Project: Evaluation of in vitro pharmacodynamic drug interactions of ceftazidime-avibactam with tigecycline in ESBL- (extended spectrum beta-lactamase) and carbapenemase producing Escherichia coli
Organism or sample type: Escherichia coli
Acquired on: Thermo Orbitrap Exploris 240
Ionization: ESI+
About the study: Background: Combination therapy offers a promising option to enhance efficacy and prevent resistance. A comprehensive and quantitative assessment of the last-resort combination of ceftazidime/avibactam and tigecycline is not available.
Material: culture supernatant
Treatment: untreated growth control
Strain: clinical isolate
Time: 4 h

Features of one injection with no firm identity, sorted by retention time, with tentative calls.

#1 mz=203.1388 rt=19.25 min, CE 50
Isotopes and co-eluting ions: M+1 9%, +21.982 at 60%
49.4194 -- 245, 86.0965 -- 999 (C5H12N+), 132.1012 -- 385 (C6H14NO2+ (C3H5NO lost)), 150.3000 -- 313
Likely formula C9H18N2O3 ([M+H]+, ion C9H19N2O3+). Likely class: Carboxylic acids and derivatives.
Candidates for C9H18N2O3 [M+H]+, with the chance of each: Ala-Leu, CC(C)CC(NC(=O)C(C)N)C(=O)O: 0.39; Ala-Ile, CCC(C)C(NC(=O)C(C)N)C(=O)O: 0.10; not listed: 0.51

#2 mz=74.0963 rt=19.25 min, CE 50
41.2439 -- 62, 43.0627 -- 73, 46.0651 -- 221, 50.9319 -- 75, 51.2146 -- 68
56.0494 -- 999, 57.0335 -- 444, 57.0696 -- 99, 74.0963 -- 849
Likely formula C4H11N ([M+H]+, ion C4H12N+). The spectrum may be mixed.

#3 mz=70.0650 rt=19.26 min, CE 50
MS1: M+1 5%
41.0385 -- 7 (C3H5+ (CH3N lost)), 43.0541 -- 12 (C3H7+ (HCN lost)), 68.0495 -- 8, 70.0650 -- 999 (C4H8N+ precursor)
The ion is C4H8N+.

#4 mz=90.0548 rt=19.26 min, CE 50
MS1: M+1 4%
44.0494 -- 999 (C2H6N+ (CH2O2 lost)), 90.0552 -- 41 (C3H8NO2+ precursor)
Likely formula C3H7NO2 ([M+H]+, ion C3H8NO2+). A better scan would help confirm this.
Candidates for C3H7NO2 [M+H]+, with the chance of each: Sarcosine, CNCC(=O)O: 0.33; not listed: 0.67

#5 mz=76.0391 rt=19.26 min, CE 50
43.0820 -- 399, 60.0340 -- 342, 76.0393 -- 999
Best ion formula, uncertain: C2H6NO2+. A better scan would help confirm this.

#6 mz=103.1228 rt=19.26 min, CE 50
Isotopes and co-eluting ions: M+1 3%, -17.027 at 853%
62.3441 -- 78, 69.0700 -- 115, 86.0963 -- 999 (C5H12N+ (NH3 lost))
Best structure, with high confidence: Cadaverine, NCCCCCN (C5H14N2, [M+H]+).
Candidates for C5H14N2 [M+H]+, with the chance of each: Cadaverine, NCCCCCN: 0.91; not listed: 0.09

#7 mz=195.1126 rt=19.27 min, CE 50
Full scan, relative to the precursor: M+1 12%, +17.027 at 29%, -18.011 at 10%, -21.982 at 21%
70.0651 -- 999 (C4H8N+), 83.8038 -- 173, 98.0600 -- 459 (C5H8NO+ (C5H7NO lost)), 195.1139 -- 621 (C10H15N2O2+ precursor)
Likely formula C10H14N2O2 ([M+H]+, ion C10H15N2O2+).
Candidates for C10H14N2O2 [M+H]+, with the chance of each: O=C1C2CCCN2C(=O)C2CCCN12: 0.58; not listed: 0.42

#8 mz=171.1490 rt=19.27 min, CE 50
46.0651 -- 999 (C2H8N+), 67.9184 -- 364, 72.0444 -- 993 (C3H6NO+ (C6H13N lost)), 84.0442 -- 430 (C4H6NO+ (C5H13N lost)), 89.0709 -- 527 (C3H9N2O+ (C6H10 lost))
Likely formula C9H18N2O ([M+H]+, ion C9H19N2O+). Likely class: Organic carbonic acids and derivatives.

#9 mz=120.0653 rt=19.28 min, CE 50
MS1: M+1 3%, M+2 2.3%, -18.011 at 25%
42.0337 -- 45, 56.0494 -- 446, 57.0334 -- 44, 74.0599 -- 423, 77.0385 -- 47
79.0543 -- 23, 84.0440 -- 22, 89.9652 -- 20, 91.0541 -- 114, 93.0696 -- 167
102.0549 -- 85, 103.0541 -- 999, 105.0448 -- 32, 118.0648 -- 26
The ion is C4H10NO3+.

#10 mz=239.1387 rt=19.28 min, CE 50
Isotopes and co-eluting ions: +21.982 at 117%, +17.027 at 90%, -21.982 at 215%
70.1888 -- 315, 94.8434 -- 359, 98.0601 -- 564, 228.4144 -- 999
The ion is C12H19N2O3+. A better scan would help confirm this. Much of the strong signal is not assigned to this ion.

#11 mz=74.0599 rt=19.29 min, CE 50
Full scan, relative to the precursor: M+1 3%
46.0651 -- 129 (C2H8N+ (CO lost)), 55.6549 -- 52, 56.0495 -- 786 (C3H6N+ (H2O lost)), 57.0334 -- 342 (C3H5O+ (NH3 lost)), 57.0697 -- 57
74.0600 -- 999 (C3H8NO+ precursor)
Likely formula C3H7NO ([M+H]+, ion C3H8NO+).
Candidates for C3H7NO [M+H]+, with the chance of each: Aminoacetone, CC(=O)CN: 0.39; Propanamide, CCC(N)=O: 0.09; 2-aminoprop-2-en-1-ol, C=C(N)CO: 0.03; not listed: 0.49

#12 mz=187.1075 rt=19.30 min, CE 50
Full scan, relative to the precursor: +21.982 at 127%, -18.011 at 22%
44.9732 -- 219, 70.0651 -- 999 (C4H8N+), 77.6015 -- 214, 103.4942 -- 255
Likely formula C8H14N2O3 ([M+H]+, ion C8H15N2O3+). A better scan would help confirm this.
Candidates for C8H14N2O3 [M+H]+, with the chance of each: Alanyl-proline, CC(N)C(=O)N1CCCC1C(=O)O: 0.29; Methyl prolylglycinate, COC(=O)CNC(=O)C1CCCN1: 0.04; not listed: 0.67

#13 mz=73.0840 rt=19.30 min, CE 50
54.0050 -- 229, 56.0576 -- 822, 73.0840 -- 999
The ion is C4H10N+. The selected precursor is its M+1 isotope peak.

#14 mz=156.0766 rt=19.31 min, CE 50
48.6609 -- 106, 83.0601 -- 131 (C4H7N2+ (piece *Cc1c[nH]cn1)), 93.0447 -- 139 (C5H5N2+ (CH5NO2 lost)), 110.0711 -- 999 (C5H8N3+ histidine immonium)
Likely histidine, NC(Cc1c[nH]cn1)C(=O)O (C6H9N3O2, [M+H]+).
Candidates for C6H9N3O2 [M+H]+, with the chance of each: histidine, NC(Cc1c[nH]cn1)C(=O)O: 0.78; not listed: 0.22

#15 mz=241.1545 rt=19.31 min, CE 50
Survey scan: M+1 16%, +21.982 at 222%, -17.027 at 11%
50.9671 -- 460, 70.0652 -- 536 (C4H8N+), 72.0809 -- 813 (C4H10N+), 74.9472 -- 396, 82.0650 -- 999 (C5H8N+)
118.8999 -- 455
Likely formula C12H20N2O3 ([M+H]+, ion C12H21N2O3+). A better scan would help confirm this.

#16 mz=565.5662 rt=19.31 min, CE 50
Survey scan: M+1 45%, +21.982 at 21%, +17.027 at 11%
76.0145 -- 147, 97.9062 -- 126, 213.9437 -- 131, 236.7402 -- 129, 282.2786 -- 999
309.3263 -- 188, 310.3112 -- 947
Likely formula C36H72N2O2 ([M+H]+, ion C36H73N2O2+).

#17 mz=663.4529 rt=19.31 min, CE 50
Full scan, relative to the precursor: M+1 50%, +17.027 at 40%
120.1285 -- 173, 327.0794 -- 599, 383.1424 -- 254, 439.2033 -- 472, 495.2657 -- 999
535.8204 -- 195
No confident formula. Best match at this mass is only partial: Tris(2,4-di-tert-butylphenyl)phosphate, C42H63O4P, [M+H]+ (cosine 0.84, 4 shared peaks).

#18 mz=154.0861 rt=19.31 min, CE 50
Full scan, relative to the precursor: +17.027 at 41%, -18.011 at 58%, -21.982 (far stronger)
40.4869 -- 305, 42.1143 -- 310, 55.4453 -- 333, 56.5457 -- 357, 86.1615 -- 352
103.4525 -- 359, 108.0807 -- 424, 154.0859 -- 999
The ion is C8H12NO2+. A better scan would help confirm this. Much of the strong signal is not assigned to this ion.

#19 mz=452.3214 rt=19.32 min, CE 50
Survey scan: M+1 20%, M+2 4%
57.0697 -- 348 (C4H9+), 89.0598 -- 999 (C4H9O2+), 111.0446 -- 575 (C6H7O2+), 140.9323 -- 290, 145.1224 -- 433 (C8H17O2+)
155.0702 -- 623 (C8H11O3+), 192.2146 -- 268, 287.2102 -- 306
Likely Bis[2-(2-butoxyethoxy)ethyl] hexandioate, CCCCOCCOCCOC(=O)CCCCC(=O)OCCOCCOCCCC or a close isomer (C22H42O8, [M+NH4]+).
Candidates for C22H42O8 [M+NH4]+, with the chance of each: Bis[2-(2-butoxyethoxy)ethyl] hexandioate, CCCCOCCOCCOC(=O)CCCCC(=O)OCCOCCOCCCC: 0.43; not listed: 0.57

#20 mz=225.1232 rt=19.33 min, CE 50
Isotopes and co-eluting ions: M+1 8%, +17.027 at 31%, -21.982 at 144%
58.3175 -- 414, 78.8301 -- 353, 84.0445 -- 853 (C4H6NO+), 86.0965 -- 999 (C5H12N+), 197.1284 -- 445 (C10H17N2O2+ (CO lost))
The ion is C11H17N2O3+. Likely class: Carboxylic acids and derivatives.
Candidates, with the chance of each: Pyroglutamylleucine, CC(C)CC(NC(=O)C1CCC(=O)N1)C(=O)O as [M+H-H2O]+: 0.14; CC(C)CC1NC(=O)C(CCC(=O)O)NC1=O as [M+H-H2O]+: 0.13; CC(C)CC1NC(=O)C2CC(=O)CN2C1=O as [M+H]+ (in silico): 0.03; not listed: 0.70

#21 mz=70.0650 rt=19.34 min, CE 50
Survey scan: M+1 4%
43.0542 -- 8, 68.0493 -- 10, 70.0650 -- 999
The ion is C4H8N+.

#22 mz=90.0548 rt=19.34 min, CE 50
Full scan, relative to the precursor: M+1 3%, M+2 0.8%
44.0494 -- 999 (C2H6N+ (CH2O2 lost)), 90.0550 -- 59 (C3H8NO2+ precursor)
Likely formula C3H7NO2 ([M+H]+, ion C3H8NO2+). A better scan would help confirm this.
Candidates for C3H7NO2 [M+H]+, with the chance of each: Alanine, CC(N)C(=O)O: 0.28; not listed: 0.72

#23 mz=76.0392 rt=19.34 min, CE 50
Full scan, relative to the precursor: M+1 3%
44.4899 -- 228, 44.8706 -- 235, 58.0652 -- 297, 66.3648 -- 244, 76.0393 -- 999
Best ion formula, uncertain: C2H6NO2+. A better scan would help confirm this. Much of the strong signal is not assigned to this ion.

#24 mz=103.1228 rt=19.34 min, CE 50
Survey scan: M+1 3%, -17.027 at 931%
46.5595 -- 99, 59.1456 -- 77, 69.0699 -- 128, 86.0964 -- 999 (C5H12N+ (NH3 lost))
Best structure, with high confidence: Cadaverine, NCCCCCN (C5H14N2, [M+H]+).
Candidates for C5H14N2 [M+H]+, with the chance of each: Cadaverine, NCCCCCN: 0.91; not listed: 0.09

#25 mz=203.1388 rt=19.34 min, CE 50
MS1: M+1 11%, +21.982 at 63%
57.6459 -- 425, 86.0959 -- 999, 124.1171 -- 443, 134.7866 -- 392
The ion is C9H19N2O3+. A better scan would help confirm this. Much of the strong signal is not assigned to this ion.

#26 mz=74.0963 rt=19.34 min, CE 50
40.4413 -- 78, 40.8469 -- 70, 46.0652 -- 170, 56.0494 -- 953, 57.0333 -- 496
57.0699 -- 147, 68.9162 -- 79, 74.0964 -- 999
Likely formula C4H11N ([M+H]+, ion C4H12N+). The spectrum may be mixed.

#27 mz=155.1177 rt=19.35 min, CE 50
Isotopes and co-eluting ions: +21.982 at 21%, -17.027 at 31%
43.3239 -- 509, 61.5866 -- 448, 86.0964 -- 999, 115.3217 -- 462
The ion is C8H15N2O+. A better scan would help confirm this. Much of the strong signal is not assigned to this ion.

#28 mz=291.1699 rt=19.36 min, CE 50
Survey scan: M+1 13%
73.2763 -- 112, 98.0964 -- 999 (C6H12N+), 139.8651 -- 107, 192.1219 -- 105, 228.4301 -- 140
Likely formula C16H22N2O3 ([M+H]+, ion C16H23N2O3+).
Candidates for C16H22N2O3 [M+H]+, with the chance of each: ethyl piperidinoacetylaminobenzoate, CCOC(=O)c1ccc(NC(=O)CN2CCCCC2)cc1: 0.48; not listed: 0.52

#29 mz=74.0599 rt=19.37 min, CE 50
41.2573 -- 60, 46.0650 -- 147 (C2H8N+ (CO lost)), 54.4677 -- 63, 56.0494 -- 831 (C3H6N+ (H2O lost)), 57.0334 -- 402 (C3H5O+ (NH3 lost))
57.0699 -- 106, 74.0599 -- 999 (C3H8NO+ precursor)
Likely formula C3H7NO ([M+H]+, ion C3H8NO+).
Candidates for C3H7NO [M+H]+, with the chance of each: Aminoacetone, CC(=O)CN: 0.39; Propanamide, CCC(N)=O: 0.09; 2-aminoprop-2-en-1-ol, C=C(N)CO: 0.03; not listed: 0.49
